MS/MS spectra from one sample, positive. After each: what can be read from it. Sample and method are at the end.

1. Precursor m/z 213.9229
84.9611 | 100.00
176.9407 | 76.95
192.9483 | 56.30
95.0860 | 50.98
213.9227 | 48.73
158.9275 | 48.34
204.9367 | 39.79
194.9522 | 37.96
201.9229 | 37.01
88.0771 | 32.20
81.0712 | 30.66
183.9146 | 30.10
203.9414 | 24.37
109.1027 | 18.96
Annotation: Reads as inorganic or metal-containing ion. Elutes at 506 s.

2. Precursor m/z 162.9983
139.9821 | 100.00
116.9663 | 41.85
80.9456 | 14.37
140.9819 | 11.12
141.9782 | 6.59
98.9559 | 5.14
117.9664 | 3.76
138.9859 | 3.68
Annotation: Reads as inorganic or metal-containing ion. Elutes at 495 s.

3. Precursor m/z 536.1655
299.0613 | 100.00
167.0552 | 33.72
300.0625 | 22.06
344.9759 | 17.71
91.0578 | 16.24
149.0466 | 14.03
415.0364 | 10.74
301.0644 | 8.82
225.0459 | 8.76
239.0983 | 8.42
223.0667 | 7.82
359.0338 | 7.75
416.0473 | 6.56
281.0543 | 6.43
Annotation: Reads as siloxane background ion. Elutes at 482 s.

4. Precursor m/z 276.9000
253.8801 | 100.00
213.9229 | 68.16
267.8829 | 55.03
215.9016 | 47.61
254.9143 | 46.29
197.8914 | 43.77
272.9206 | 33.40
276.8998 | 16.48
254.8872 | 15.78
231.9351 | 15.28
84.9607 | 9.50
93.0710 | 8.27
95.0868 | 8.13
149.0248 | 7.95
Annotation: Reads as inorganic or metal-containing ion. Elutes at 497 s.

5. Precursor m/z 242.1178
105.0338 | 100.00 C7H5O+ (loss of C8H11NO)
242.1172 | 31.42 precursor
106.0383 | 8.54
220.9092 | 7.48
218.9621 | 5.03
81.0712 | 4.73
195.9455 | 4.42
95.0503 | 4.42
95.0867 | 4.26
236.8800 | 2.66
84.9608 | 2.60
208.8856 | 2.56
109.1023 | 2.50
219.9582 | 2.30
Annotation: Ion formula probably C15H16NO2+. A better scan would help confirm this. Elutes at 502 s.

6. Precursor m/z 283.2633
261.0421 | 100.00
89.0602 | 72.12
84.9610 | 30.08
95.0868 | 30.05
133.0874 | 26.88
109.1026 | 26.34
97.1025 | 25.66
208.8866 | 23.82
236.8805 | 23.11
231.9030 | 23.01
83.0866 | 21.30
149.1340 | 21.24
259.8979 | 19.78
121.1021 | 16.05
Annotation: Ion formula C18H35O2+; adduct and structure open. A better scan would help confirm this. Some main peaks are unassigned, so the spectrum may be mixed. Elutes at 486 s.

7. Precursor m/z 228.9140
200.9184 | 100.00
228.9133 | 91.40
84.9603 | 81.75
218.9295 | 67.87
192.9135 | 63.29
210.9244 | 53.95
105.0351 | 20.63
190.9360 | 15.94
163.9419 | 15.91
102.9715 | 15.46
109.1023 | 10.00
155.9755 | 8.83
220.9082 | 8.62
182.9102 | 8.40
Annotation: Reads as inorganic or metal-containing ion. Elutes at 506 s.

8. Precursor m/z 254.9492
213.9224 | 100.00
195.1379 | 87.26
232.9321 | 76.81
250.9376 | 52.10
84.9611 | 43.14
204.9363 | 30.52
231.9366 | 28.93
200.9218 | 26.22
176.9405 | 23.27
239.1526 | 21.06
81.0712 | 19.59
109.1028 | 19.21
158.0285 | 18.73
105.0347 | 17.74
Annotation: Reads as inorganic or metal-containing ion. Elutes at 495 s.

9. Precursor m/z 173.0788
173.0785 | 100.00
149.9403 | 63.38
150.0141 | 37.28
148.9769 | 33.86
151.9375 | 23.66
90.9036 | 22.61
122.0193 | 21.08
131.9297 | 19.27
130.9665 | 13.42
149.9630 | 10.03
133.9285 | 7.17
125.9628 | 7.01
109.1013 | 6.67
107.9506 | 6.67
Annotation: Ion formula probably C6H14NaO4+. This spectrum alone may not be enough to confirm it. Some main peaks are unassigned, so the spectrum may be mixed. Elutes at 493 s.

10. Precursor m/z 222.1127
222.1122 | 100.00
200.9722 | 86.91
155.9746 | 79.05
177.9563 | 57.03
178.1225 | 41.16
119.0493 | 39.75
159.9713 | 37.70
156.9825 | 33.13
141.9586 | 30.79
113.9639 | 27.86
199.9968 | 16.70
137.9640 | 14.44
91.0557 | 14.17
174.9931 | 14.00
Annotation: Ion formula probably C12H16NO3+. This spectrum alone may not be enough to confirm it. Some main peaks are unassigned, so the spectrum may be mixed. Elutes at 485 s.

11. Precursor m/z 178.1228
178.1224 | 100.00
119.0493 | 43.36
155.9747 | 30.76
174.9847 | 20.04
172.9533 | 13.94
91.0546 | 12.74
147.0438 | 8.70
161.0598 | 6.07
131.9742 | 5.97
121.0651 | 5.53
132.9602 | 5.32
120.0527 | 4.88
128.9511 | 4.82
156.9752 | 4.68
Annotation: Ion formula probably C11H16NO+. Elutes at 493 s.

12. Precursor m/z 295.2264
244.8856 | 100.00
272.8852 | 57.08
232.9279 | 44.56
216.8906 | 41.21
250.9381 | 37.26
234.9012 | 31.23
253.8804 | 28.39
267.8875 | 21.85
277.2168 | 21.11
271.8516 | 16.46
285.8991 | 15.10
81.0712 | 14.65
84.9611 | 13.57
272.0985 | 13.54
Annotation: Ion formula probably C18H31O3+. Some main peaks are unassigned, so the spectrum may be mixed. Elutes at 483 s.

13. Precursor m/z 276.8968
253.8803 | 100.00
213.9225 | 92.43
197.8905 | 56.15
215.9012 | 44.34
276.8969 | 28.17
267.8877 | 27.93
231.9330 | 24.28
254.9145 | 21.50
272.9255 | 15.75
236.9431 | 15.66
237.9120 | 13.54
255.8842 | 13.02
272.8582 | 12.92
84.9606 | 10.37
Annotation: Reads as inorganic or metal-containing ion. Elutes at 486 s.

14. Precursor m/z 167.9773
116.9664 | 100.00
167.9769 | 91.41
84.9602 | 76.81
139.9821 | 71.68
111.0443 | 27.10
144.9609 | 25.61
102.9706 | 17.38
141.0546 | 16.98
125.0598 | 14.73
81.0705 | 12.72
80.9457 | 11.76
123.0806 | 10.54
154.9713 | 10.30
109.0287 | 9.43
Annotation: Reads as inorganic or metal-containing ion. Elutes at 501 s.

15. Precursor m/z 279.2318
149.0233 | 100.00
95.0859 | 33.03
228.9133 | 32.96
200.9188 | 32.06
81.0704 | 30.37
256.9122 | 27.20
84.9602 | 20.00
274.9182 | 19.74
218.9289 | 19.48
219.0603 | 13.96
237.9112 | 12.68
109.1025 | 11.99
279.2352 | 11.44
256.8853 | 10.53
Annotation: Ion formula probably C18H31O2+. Some main peaks are unassigned, so the spectrum may be mixed. Elutes at 494 s.

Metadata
Organism listed for the study: Homo sapiens
MS platform: Q Exactive
Study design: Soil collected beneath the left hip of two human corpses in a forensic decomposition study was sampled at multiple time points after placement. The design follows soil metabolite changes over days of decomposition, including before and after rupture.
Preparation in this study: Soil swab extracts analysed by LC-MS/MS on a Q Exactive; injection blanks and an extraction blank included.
Time: 14 days since placement
Health: post rupture
Material: soil beneath corpse left hip
Setting: pine forest
Treatment: corpse decomposition
Project: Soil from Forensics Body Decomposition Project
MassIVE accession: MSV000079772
